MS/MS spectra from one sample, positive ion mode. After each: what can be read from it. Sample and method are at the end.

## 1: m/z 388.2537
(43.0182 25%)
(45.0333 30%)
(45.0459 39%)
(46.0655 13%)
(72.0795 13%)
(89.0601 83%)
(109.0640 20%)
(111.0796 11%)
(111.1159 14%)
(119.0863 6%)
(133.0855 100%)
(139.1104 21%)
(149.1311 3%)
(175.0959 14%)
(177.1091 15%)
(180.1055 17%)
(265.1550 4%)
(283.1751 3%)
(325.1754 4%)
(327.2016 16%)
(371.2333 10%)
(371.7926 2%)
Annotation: [M+NH4]+ of C16H34O9, probably Octaethylene glycol, OCCOCCOCCOCCOCCOCCOCCOCCO. It comes off at 0.4 min.
Peak formulas, by exact mass: 43.0182 C2H3O+; 45.0333 C2H5O+; 89.0601 C4H9O2+; 109.0640 C7H9O+; 111.0796 C7H11O+; 111.1159 C8H15+; 119.0863 C9H11+; 133.0855 C6H13O3+; 175.0959 C8H15O4+; 327.2016 C14H31O8+
Chance of each structure for C16H34O9 [M+NH4]+: Octaethylene glycol, OCCOCCOCCOCCOCCOCCOCCOCCO: 0.77; something else: 0.23

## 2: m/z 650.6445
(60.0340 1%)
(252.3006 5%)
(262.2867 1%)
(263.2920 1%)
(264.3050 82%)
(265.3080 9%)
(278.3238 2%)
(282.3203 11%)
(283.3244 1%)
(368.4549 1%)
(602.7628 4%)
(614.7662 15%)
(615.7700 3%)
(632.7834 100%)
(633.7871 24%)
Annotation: Ion formula C42H84NO3+; adduct and structure open. This scan alone may not settle the call. Some main peaks are unassigned, so the spectrum may be mixed. It comes off at 0.9 min.

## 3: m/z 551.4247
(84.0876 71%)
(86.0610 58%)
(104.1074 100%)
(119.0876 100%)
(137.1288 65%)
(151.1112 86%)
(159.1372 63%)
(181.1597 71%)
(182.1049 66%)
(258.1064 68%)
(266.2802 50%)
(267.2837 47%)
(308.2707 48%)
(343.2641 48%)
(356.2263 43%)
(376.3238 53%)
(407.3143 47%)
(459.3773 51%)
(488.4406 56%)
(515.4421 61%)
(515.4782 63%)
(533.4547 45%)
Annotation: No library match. No confident formula. Low-mass fragments fit 104.1074 C5H14NO+. Often a marker: 104.1074 (choline); isomers are possible. It comes off at 1.0 min.

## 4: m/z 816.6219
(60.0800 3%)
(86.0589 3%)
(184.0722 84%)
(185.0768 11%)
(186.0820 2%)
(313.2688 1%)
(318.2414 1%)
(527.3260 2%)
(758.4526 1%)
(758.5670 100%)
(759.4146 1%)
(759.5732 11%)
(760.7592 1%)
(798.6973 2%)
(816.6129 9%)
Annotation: Best ion formula, uncertain: C47H88NNaO6P+. This ion alone may not settle the call. It comes off at 1.4 min.

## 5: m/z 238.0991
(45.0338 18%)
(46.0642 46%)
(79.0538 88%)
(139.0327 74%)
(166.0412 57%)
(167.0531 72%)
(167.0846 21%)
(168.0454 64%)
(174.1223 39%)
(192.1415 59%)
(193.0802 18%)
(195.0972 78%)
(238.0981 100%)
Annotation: [M+H-H2O]+ of C13H18ClNO2; a weak lead is Radafaxine, CC1NC(C)(C)COC1(O)c1cccc(Cl)c1 or something close to it. Some main peaks are unassigned, so the spectrum may be mixed. It comes off at 1.4 min.

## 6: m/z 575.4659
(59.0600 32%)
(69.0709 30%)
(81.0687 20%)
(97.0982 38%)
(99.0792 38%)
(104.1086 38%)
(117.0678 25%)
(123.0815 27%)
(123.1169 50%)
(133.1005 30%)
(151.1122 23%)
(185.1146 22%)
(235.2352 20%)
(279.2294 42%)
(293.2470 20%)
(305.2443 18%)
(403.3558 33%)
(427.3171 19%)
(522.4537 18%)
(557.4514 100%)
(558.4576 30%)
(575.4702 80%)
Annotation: Best ion formula, uncertain: C36H63O5+. It comes off at 1.5 min.

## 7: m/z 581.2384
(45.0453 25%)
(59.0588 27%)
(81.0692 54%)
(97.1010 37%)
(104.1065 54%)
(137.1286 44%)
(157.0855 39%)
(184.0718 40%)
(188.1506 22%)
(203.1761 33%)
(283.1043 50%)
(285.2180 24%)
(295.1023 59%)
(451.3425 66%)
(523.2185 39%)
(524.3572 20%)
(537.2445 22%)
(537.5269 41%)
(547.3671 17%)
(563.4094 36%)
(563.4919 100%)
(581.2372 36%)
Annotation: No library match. No confident formula. Low-mass fragments fit 104.1065 C5H14NO+, 97.1010 C7H13+, 81.0692 C6H9+. Often a marker: 104.1065 (choline); isomers are possible. It comes off at 1.5 min.

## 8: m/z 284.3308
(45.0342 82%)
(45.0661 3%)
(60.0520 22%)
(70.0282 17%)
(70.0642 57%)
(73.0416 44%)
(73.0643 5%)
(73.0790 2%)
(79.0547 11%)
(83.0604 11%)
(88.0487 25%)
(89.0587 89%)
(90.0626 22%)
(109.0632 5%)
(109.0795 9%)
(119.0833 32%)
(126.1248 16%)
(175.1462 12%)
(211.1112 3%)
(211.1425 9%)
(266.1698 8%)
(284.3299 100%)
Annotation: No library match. No confident formula. Low-mass fragments fit 83.0604 C4H7N2+, 79.0547 C6H7+, 70.0642 C4H8N+, 70.0282 C3H4NO+, 45.0342 C2H5O+. Often a marker: 70.0642 (proline immonium); isomers are possible. It comes off at 1.5 min.

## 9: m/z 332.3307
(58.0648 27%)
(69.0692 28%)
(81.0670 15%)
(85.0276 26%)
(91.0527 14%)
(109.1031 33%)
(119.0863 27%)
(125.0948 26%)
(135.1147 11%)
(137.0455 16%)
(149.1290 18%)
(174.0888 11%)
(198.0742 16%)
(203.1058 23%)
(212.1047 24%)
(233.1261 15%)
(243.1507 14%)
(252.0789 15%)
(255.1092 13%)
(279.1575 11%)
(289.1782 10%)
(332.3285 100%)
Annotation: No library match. No confident formula. Low-mass fragments fit 85.0276 C4H5O2+, 69.0692 C5H9+, 58.0648 C3H8N+. It comes off at 1.5 min.

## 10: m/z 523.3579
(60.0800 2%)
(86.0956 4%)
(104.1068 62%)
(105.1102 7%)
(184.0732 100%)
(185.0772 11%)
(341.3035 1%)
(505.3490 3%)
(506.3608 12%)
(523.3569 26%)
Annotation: Best ion formula, uncertain: C26H53NO7P+. What was isolated is the M+1 isotope of that ion. It comes off at 1.5 min.

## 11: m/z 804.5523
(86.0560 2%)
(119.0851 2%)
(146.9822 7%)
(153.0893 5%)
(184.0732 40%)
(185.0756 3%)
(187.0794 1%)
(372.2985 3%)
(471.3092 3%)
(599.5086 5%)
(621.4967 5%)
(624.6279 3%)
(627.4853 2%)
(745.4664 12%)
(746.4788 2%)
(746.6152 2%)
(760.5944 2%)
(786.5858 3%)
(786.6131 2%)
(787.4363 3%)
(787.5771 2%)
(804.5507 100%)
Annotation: C46H79NO8P+; most likely C46H78NO8P as [M+H]+. No structure assigned. Likely class: Glycerophospholipids. It comes off at 1.6 min.
Peak formulas, by exact mass: 119.0851 C9H11+; 184.0732 C5H15NO4P+; 804.5507 precursor

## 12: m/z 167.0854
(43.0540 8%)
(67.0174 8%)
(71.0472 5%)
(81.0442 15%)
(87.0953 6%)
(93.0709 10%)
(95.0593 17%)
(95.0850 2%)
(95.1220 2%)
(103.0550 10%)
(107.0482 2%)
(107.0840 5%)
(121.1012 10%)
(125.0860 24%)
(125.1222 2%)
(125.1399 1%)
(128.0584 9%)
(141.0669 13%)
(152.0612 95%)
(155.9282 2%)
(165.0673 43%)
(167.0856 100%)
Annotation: Ion formula C13H11+; adduct and structure open. It comes off at 1.6 min.

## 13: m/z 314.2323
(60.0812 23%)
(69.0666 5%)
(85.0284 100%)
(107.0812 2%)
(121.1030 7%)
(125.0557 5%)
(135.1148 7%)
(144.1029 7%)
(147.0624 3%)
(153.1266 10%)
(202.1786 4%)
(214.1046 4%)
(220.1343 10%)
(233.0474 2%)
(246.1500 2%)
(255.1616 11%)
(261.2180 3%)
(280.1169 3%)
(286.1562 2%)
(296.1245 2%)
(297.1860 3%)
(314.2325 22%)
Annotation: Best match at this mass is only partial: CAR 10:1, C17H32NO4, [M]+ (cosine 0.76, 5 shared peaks). Formula candidates: C17H32NO4+ (score 0.27, explains 34%). Low-mass fragments fit 85.0284 C4H5O2+, 60.0812 C3H10N+. Often a marker: 85.0284 (the acylcarnitine marker); isomers are possible. It comes off at 1.6 min.

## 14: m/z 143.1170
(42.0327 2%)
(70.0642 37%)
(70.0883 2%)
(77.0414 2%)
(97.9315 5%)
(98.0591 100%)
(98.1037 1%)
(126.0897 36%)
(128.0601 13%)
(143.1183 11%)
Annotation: Best ion formula, uncertain: C7H15N2O+. This scan alone may not settle the call. It comes off at 1.7 min.
Peak formulas, by exact mass: 70.0642 C4H8N+; 98.0591 C5H8NO+; 143.1183 precursor

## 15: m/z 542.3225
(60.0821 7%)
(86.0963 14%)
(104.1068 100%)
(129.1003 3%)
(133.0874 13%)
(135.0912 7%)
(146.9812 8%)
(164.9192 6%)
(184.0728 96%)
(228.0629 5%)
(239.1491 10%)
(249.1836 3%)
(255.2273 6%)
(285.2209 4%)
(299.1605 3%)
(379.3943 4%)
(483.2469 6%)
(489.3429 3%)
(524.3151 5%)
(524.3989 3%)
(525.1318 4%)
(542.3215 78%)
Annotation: Likely the lipid LPC 20:5 (C28H48NO7P, [M+H]+). It comes off at 1.7 min.
Peak formulas, by exact mass: 86.0963 C5H12N+; 104.1068 C5H14NO+; 184.0728 C5H15NO4P+; 228.0629 C6H15NO6P+; 285.2209 C20H29O+; 524.3151 C28H47NO6P+; 542.3215 precursor

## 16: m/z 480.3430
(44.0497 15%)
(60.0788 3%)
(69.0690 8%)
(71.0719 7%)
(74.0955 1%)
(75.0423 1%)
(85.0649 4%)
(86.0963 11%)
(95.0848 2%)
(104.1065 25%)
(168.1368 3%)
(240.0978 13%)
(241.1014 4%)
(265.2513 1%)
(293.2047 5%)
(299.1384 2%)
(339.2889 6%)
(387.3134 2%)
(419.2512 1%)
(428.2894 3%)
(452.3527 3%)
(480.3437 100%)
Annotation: Tentatively the lipid LPC O-16:1 (C24H50NO6P, [M+H]+). It comes off at 1.7 min.
Peak formulas, by exact mass: 44.0497 C2H6N+; 69.0690 C5H9+; 85.0649 C5H9O+; 86.0963 C5H12N+; 95.0848 C7H11+; 104.1065 C5H14NO+; 339.2889 C21H39O3+; 480.3437 precursor

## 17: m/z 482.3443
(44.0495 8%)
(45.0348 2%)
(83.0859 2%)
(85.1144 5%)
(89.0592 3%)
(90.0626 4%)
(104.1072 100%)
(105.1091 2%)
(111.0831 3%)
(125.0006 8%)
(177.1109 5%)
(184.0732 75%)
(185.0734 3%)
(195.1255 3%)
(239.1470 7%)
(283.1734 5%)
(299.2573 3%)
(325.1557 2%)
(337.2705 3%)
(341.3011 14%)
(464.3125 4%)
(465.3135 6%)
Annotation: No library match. No confident formula. Low-mass fragments fit 104.1072 C5H14NO+, 44.0495 C2H6N+. Often a marker: 104.1072 (choline); isomers are possible. It comes off at 1.8 min.

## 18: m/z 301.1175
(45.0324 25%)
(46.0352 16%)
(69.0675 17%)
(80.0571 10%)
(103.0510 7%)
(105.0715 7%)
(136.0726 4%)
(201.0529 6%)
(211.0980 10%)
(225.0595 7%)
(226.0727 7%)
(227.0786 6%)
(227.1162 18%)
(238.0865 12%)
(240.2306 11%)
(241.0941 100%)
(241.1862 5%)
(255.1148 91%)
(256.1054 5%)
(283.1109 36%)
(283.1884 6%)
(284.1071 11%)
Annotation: Best ion formula, uncertain: C16H17N2O4+. The call may need more than this one scan. It comes off at 1.9 min.

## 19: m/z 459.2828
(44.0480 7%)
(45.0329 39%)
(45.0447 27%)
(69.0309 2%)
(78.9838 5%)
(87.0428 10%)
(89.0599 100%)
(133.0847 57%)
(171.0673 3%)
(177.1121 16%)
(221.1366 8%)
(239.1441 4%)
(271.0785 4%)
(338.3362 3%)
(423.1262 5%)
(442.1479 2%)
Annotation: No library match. No confident formula. Low-mass fragments fit 89.0599 C4H9O2+, 45.0329 C2H5O+. Often a marker: 89.0599 (polyethylene glycol unit); isomers are possible. It comes off at 2.0 min.

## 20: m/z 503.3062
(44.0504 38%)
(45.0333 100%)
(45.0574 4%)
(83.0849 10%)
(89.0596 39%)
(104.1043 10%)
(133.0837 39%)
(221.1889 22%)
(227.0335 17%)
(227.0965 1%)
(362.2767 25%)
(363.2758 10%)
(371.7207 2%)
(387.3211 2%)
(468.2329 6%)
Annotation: [M+H]+ of C22H46O12, probably undecaethylene glycol, OCCOCCOCCOCCOCCOCCOCCOCCOCCOCCOCCO. Likely class: Organooxygen compounds. It comes off at 2.1 min.
Peak formulas, by exact mass: 45.0333 C2H5O+; 83.0849 C6H11+; 89.0596 C4H9O2+; 221.1889 C15H25O+; 363.2758 C19H39O6+
Chance of each structure for C22H46O12 [M+H]+: undecaethylene glycol, OCCOCCOCCOCCOCCOCCOCCOCCOCCOCCOCCO: 0.78; something else: 0.22

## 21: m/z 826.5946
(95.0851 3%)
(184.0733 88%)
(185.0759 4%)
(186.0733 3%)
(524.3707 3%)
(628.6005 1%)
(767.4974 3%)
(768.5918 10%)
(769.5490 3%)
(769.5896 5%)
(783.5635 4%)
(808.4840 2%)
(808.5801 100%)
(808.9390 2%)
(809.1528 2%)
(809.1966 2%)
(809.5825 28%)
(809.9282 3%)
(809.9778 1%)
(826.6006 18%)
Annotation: C46H85NO9P+; most likely C46H84NO9P as [M+H]+. No structure assigned. Likely class: Glycerophospholipids. It comes off at 2.2 min.
Peak formulas, by exact mass: 184.0733 C5H15NO4P+; 768.5918 C44H83NO7P+; 808.5801 C46H83NO8P+; 826.6006 precursor

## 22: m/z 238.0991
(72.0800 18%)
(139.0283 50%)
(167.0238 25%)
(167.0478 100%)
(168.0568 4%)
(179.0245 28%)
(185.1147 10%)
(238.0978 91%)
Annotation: Ion formula C13H17ClNO+; adduct and structure open. Some main peaks are unassigned, so the spectrum may be mixed. It comes off at 2.3 min.

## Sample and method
Organism: Homo sapiens
Mass spectrometer: 6545 Q-TOF LC/MS
Dose: 10 uL injection
Project: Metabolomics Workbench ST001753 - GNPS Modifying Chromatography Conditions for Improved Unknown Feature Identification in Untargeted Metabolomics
Keywords: GNPS
